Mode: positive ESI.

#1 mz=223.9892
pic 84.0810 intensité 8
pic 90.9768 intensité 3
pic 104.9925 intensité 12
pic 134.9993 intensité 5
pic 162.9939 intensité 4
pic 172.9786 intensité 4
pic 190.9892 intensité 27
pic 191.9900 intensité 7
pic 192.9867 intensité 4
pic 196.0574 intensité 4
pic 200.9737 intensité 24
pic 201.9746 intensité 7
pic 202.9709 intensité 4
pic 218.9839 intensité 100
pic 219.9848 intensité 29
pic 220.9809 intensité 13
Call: Likely metal adduct ion. RT = 0.2 min

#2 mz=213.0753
pic 70.0655 intensité 40 C4H8N+ (loss of C2H6KN3O2)
pic 71.0495 intensité 54 C4H7O+ (loss of C2H7KN4O)
pic 72.0811 intensité 7 C4H10N+ (loss of C2H4KN3O2)
pic 84.0809 intensité 11 C5H10N+ (loss of CH4KN3O2)
pic 84.9598 intensité 8
pic 96.0445 intensité 100 C5H6NO+ (loss of CH8KN3O)
pic 97.0479 intensité 9
pic 99.0442 intensité 7
pic 104.1071 intensité 5 C5H14NO+ (loss of CKN3O)
pic 116.0708 intensité 12 C5H10NO2+ (loss of CH4KN3)
pic 117.0548 intensité 6
pic 123.0919 intensité 13
pic 124.0872 intensité 14 C6H10N3+ (loss of H4KNO2)
pic 160.0969 intensité 5
pic 166.0977 intensité 6
pic 168.1021 intensité 5
pic 170.0538 intensité 9
pic 170.0926 intensité 5
pic 185.1289 intensité 10
pic 195.1134 intensité 19
pic 196.0488 intensité 5 C6H11KN3O2+ (loss of NH3)
pic 208.0133 intensité 5
Call: Tentatively Arginine, NC(N)=NCCCC(N)C(=O)O (C6H14N4O2, [M+K]+). Another ion of the same compound would help confirm this. RT = 0.2 min

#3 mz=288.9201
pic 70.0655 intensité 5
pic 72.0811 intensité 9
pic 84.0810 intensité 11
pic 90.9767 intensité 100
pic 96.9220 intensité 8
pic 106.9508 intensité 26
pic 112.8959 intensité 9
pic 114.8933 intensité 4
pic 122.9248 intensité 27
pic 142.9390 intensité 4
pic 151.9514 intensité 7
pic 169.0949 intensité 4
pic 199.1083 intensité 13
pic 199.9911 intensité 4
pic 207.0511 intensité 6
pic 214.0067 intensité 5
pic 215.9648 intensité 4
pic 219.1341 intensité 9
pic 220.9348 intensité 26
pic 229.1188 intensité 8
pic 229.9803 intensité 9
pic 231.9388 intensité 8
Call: Likely inorganic or metal-containing ion. A better scan would help confirm this. RT = 0.2 min

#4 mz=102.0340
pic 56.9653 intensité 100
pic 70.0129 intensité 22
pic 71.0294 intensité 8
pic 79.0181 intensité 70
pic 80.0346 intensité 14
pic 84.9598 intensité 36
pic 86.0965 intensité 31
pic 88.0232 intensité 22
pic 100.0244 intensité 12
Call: No formula scored well. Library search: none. RT = 0.2 min

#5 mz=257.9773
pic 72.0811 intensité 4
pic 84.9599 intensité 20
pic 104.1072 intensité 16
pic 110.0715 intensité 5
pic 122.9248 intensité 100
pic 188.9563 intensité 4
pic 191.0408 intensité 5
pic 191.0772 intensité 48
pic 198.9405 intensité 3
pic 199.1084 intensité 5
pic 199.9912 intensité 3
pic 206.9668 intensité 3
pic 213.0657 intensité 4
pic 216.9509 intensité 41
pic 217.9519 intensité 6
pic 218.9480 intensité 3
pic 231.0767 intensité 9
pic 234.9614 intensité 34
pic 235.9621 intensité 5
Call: Likely inorganic or metal-containing ion. A better scan would help confirm this. RT = 0.2 min

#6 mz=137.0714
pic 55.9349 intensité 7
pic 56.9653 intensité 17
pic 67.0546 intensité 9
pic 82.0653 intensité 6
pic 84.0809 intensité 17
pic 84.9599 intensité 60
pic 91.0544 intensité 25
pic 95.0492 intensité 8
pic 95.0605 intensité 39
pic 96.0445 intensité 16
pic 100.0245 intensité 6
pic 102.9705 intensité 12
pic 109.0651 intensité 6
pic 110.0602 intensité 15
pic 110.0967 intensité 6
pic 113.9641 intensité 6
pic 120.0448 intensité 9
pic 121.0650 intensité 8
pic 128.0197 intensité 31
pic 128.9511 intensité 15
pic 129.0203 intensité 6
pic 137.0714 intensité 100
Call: Ion formula probably C7H9N2O+. RT = 0.2 min

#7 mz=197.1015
pic 71.0495 intensité 11 C4H7O+ (loss of C2H7N4NaO)
pic 80.0497 intensité 22 C5H6N+ (loss of CH8N3NaO2)
pic 84.0809 intensité 10 C5H10N+ (loss of CH4N3NaO2)
pic 85.0285 intensité 27 C4H5O2+ (loss of C2H9N4Na)
pic 86.0966 intensité 14 C5H12N+ (loss of CH2N3NaO2)
pic 96.0445 intensité 100 C5H6NO+ (loss of CH8N3NaO)
pic 103.0391 intensité 59
pic 110.0715 intensité 23 C5H8N3+ (loss of CH6NNaO2)
pic 137.0686 intensité 13 C5H10N2NaO+ (loss of CH4N2O)
pic 138.0529 intensité 30 C5H9NNaO2+ (loss of CH5N3)
pic 139.0159 intensité 15
pic 152.0711 intensité 10
pic 152.0820 intensité 11
pic 153.0637 intensité 18 C5H10N2NaO2+ (loss of CH4N2)
pic 156.0769 intensité 9 C6H10N3O2+ (loss of H4NNa)
pic 157.0721 intensité 9
pic 171.1130 intensité 12
pic 179.0906 intensité 29 C6H12N4NaO+ (loss of H2O)
pic 180.0751 intensité 11 C6H11N3NaO2+ (loss of NH3)
pic 181.0592 intensité 11
pic 181.0722 intensité 24
pic 197.1012 intensité 17 C6H14N4NaO2+ precursor
Call: Likely formula C6H14N4O2 ([M+Na]+, ion C6H14N4NaO2+). A better scan would help confirm this. RT = 0.2 min.
Candidates for C6H14N4O2 [M+Na]+, with the chance of each: Arginine, NC(N)=NCCCC(N)C(=O)O 0.23; not listed 0.77

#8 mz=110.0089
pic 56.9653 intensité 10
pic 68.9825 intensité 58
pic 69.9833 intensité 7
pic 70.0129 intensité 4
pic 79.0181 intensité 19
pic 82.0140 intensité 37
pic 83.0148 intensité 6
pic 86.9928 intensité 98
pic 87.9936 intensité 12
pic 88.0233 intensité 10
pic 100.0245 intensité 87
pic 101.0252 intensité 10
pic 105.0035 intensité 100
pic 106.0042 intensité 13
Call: Likely magnesium adduct ion: MgC3H4NO2+. RT = 0.2 min

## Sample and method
Species: Homo sapiens
Acquired on: Q Exactive
Preparation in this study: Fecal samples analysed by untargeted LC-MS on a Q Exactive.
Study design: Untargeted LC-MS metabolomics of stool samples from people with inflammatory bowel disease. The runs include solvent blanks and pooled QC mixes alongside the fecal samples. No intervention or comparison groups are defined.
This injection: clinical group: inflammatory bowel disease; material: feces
Title: IBD Stool Samples Metabolomics
